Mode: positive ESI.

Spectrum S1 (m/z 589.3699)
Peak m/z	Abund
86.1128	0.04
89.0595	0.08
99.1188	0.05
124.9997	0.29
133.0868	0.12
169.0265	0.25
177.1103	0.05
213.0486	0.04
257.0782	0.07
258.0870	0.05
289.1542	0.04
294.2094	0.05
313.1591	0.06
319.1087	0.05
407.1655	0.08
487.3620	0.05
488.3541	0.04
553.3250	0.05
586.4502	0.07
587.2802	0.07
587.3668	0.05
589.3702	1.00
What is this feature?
Small ions: 133.0868 C6H13O3+, 89.0595 C4H9O2+. No formula scored well. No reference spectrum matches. Elutes at 6.2 min.

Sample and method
Source: Homo sapiens
MS platform: maXis
Preparation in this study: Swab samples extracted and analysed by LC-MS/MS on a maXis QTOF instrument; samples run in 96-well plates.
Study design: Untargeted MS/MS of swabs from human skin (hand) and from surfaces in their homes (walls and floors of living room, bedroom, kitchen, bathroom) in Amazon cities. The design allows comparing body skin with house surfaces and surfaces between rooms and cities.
Material: skin of right hand
Study: Amazon skin and environmental samples
Tags: Amazon, skin, environment
Repository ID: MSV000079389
